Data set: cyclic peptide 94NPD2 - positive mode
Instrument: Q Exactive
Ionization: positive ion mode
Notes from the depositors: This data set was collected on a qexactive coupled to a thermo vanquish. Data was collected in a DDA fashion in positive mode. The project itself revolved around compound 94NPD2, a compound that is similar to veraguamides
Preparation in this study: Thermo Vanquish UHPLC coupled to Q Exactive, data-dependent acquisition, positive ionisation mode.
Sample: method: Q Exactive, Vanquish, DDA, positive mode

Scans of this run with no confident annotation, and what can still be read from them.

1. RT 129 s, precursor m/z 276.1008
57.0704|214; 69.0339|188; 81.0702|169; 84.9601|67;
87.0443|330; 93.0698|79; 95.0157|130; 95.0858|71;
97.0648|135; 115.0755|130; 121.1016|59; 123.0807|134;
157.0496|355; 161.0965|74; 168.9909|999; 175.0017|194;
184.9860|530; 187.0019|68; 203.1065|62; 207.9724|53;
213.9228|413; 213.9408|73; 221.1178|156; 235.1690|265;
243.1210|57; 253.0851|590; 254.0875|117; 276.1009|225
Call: Low-mass fragments fit 121.1016 C9H13+, 95.0858 C7H11+, 93.0698 C7H9+, 87.0443 C4H7O2+, 81.0702 C6H9+, 69.0339 C4H5O+, 57.0704 C4H9+. No confident formula. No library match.

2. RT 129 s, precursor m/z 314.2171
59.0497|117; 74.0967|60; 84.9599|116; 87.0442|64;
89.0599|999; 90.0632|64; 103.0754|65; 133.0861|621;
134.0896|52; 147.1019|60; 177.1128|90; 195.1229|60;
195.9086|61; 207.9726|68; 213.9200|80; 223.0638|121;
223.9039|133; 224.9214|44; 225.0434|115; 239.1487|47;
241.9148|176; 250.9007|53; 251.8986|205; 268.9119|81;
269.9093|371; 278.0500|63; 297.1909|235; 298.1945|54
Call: Best ion formula, uncertain: C13H32NO7+. Confidence 0.58.
Possible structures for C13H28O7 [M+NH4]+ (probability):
- hexaethylene glycol monomethyl ether, COCCOCCOCCOCCOCCOCCO 0.38
- something else 0.62
Peak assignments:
- m/z 59.0497 C3H7O+
- m/z 87.0442 C4H7O2+
- m/z 89.0599 C4H9O2+
- m/z 103.0754 C5H11O2+
- m/z 133.0861 C6H13O3+ loss of C7H19NO4
- m/z 147.1019 C7H15O3+ loss of C6H17NO4
- m/z 195.1229 C8H19O5+ loss of C5H13NO2
- m/z 239.1487 C10H23O6+ loss of C3H9NO
- m/z 297.1909 C13H29O7+ loss of NH3

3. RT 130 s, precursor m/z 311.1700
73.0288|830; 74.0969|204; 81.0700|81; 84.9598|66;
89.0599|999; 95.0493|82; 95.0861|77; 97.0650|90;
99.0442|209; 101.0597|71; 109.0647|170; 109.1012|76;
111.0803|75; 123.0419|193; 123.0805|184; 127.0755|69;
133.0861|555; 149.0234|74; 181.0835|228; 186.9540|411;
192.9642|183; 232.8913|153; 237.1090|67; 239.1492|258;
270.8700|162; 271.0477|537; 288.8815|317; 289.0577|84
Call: Best ion formula, uncertain: C13H27O8+. The call may need more than this one scan. Confidence 0.67.
Possible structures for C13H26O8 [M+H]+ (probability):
- O=COCCOCCOCCOCCOCCOCCO 0.44
- something else 0.56
Peak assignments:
- m/z 73.0288 C3H5O2+
- m/z 81.0700 C6H9+
- m/z 89.0599 C4H9O2+
- m/z 95.0493 C6H7O+
- m/z 95.0861 C7H11+
- m/z 97.0650 C6H9O+
- m/z 99.0442 C5H7O2+
- m/z 101.0597 C5H9O2+
- m/z 109.0647 C7H9O+
- m/z 109.1012 C8H13+
- m/z 111.0803 C7H11O+
- m/z 123.0805 C8H11O+ loss of C5H16O7
- m/z 127.0755 C7H11O2+ loss of C6H16O6
- m/z 133.0861 C6H13O3+ loss of C7H14O5
- m/z 149.0234 C8H5O3+ loss of C5H22O5
- m/z 239.1492 C10H23O6+ loss of C3H4O2

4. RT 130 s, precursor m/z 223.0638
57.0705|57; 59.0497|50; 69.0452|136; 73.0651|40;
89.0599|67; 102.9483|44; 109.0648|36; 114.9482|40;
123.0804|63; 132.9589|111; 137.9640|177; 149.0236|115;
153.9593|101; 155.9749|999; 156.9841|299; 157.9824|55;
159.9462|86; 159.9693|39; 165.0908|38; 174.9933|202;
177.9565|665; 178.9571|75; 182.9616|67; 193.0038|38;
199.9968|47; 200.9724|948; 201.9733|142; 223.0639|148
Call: Low-mass fragments fit 89.0599 C4H9O2+, 69.0452 C3H5N2+, 59.0497 C3H7O+, 57.0705 C4H9+. No confident formula. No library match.

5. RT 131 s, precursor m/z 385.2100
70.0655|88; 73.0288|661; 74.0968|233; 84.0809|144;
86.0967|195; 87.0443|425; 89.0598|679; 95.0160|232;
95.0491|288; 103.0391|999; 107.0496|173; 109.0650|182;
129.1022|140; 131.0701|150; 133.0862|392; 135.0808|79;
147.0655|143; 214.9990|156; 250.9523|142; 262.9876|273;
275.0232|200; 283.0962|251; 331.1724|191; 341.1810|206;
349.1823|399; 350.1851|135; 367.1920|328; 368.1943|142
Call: Low-mass fragments fit 135.0808 C9H11O+, 107.0496 C7H7O+, 103.0391 C4H7O3+, 89.0598 C4H9O2+, 87.0443 C4H7O2+, 86.0967 C5H12N+, 84.0809 C5H10N+, 74.0968 C4H12N+, 73.0288 C3H5O2+, 70.0655 C4H8N+. Commonly read as 89.0598 (polyethylene glycol unit), 86.0967 (leucine or isoleucine immonium), though other structures fit. No confident formula. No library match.

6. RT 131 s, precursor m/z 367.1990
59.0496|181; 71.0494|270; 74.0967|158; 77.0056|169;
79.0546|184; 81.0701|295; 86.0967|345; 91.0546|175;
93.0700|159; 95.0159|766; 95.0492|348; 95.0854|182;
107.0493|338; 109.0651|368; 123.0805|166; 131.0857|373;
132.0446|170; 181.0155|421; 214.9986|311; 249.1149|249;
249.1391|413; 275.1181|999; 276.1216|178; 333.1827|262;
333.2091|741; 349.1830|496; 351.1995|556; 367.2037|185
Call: Low-mass fragments fit 131.0857 C10H11+, 109.0651 C7H9O+, 95.0854 C7H11+, 93.0700 C7H9+, 91.0546 C7H7+, 86.0967 C5H12N+, 81.0701 C6H9+, 79.0546 C6H7+, 74.0967 C4H12N+, 71.0494 C4H7O+, 59.0496 C3H7O+. Commonly read as 91.0546 (benzyl or tropylium), 86.0967 (leucine or isoleucine immonium), though other structures fit. No confident formula. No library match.

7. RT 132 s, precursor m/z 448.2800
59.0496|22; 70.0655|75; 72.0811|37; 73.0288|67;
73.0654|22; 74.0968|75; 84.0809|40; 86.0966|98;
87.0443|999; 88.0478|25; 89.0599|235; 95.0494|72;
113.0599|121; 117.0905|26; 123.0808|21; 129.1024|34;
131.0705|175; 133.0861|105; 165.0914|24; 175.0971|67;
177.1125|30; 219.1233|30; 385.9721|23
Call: Low-mass fragments fit 89.0599 C4H9O2+, 87.0443 C4H7O2+, 86.0966 C5H12N+, 74.0968 C4H12N+, 73.0288 C3H5O2+, 70.0655 C4H8N+. Commonly read as 89.0599 (polyethylene glycol unit), though other structures fit. Tentative formulas, best first: C22H43NO6P+ (score 0.09, explains 91%). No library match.

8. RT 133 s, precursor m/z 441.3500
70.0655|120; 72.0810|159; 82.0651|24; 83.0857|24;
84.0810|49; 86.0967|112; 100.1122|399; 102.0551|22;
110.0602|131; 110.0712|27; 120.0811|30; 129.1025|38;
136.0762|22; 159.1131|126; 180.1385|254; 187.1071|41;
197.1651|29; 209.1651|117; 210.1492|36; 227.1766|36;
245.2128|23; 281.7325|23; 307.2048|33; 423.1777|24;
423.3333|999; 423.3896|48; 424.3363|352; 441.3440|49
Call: Low-mass fragments fit 100.1122 C6H14N+, 86.0967 C5H12N+, 72.0810 C4H10N+, 70.0655 C4H8N+. No confident formula. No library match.

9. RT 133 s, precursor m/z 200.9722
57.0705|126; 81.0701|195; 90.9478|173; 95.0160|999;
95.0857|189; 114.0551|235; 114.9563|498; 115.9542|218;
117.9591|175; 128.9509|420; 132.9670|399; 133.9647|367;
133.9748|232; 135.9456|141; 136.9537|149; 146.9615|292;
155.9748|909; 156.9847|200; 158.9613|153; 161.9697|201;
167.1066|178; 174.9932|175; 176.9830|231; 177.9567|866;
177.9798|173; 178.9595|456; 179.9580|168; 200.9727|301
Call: Reads as inorganic or metal-containing ion. Confidence 0.65.

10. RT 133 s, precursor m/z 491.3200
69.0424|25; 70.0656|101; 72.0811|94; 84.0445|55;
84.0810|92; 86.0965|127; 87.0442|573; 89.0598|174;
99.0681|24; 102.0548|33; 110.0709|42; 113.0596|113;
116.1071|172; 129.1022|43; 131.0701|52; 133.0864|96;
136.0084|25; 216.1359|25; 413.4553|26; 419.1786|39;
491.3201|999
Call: Low-mass fragments fit 133.0864 C6H13O3+, 110.0709 C5H8N3+, 102.0548 C4H8NO2+, 89.0598 C4H9O2+, 87.0442 C4H7O2+, 86.0965 C5H12N+, 84.0810 C5H10N+, 84.0445 C4H6NO+, 72.0811 C4H10N+, 70.0656 C4H8N+. Commonly read as 133.0864 (polyethylene glycol unit), 89.0598 (polyethylene glycol unit), 86.0965 (leucine or isoleucine immonium), though other structures fit. No confident formula. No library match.

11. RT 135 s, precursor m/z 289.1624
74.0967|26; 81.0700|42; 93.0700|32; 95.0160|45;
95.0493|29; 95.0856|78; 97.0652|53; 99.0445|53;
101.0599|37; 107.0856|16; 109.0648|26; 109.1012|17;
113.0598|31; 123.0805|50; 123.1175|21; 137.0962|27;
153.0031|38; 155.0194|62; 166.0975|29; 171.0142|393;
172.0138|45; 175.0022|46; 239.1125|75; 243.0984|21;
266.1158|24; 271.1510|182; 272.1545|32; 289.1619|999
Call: Losses from the precursor: H2O to 271.1510. Low-mass fragments fit 123.1175 C9H15+, 97.0652 C6H9O+, 95.0856 C7H11+, 93.0700 C7H9+, 81.0700 C6H9+, 74.0967 C4H12N+. No confident formula. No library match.

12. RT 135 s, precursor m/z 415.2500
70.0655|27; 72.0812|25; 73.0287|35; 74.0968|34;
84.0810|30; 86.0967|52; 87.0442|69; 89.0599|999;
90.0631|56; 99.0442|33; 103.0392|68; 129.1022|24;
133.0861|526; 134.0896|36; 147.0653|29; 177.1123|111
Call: Low-mass fragments fit 103.0392 C4H7O3+, 89.0599 C4H9O2+, 87.0442 C4H7O2+, 86.0967 C5H12N+. Commonly read as 89.0599 (polyethylene glycol unit), though other structures fit. No confident formula. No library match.

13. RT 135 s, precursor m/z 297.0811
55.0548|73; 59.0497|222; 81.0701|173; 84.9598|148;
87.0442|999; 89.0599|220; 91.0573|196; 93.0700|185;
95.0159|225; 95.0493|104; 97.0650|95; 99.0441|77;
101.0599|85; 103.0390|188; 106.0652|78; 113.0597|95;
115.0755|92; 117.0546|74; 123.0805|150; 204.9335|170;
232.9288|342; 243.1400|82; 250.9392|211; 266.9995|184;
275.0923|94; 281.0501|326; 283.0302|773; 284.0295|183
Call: Low-mass fragments fit 117.0546 C5H9O3+, 103.0390 C4H7O3+, 93.0700 C7H9+, 89.0599 C4H9O2+, 87.0442 C4H7O2+, 81.0701 C6H9+, 59.0497 C3H7O+, 55.0548 C4H7+. Commonly read as 89.0599 (polyethylene glycol unit), though other structures fit. No confident formula. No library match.

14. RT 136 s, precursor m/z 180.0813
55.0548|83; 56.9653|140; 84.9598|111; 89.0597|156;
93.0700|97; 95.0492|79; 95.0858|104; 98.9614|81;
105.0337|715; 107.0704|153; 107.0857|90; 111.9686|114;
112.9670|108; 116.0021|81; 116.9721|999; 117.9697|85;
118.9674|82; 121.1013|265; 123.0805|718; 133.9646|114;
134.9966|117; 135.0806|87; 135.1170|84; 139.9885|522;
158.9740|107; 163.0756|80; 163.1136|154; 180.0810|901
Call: Low-mass fragments fit 107.0704 C4H11O3+, 89.0597 C4H9O2+, 55.0548 C4H7+. Commonly read as 89.0597 (polyethylene glycol unit), though other structures fit. No confident formula. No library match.

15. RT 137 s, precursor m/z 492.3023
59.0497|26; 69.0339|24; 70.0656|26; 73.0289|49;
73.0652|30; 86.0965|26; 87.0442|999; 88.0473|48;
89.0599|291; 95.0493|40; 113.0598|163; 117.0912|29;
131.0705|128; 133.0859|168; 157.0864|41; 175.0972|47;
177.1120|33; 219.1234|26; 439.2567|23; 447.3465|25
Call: [M+NH4]+ of C20H42O12; a weak lead is OCCOCCOCCOCCOCCOOCCOCCOCCOCCOCCO or something close to it. Confidence 0.52.
Possible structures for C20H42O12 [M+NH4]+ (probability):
- OCCOCCOCCOCCOCCOOCCOCCOCCOCCOCCO 0.20
- something else 0.80
Peak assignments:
- m/z 73.0289 C3H5O2+
- m/z 87.0442 C4H7O2+
- m/z 89.0599 C4H9O2+
- m/z 95.0493 C6H7O+
- m/z 113.0598 C6H9O2+
- m/z 131.0705 C6H11O3+
- m/z 133.0859 C6H13O3+
- m/z 157.0864 C8H13O3+
- m/z 175.0972 C8H15O4+
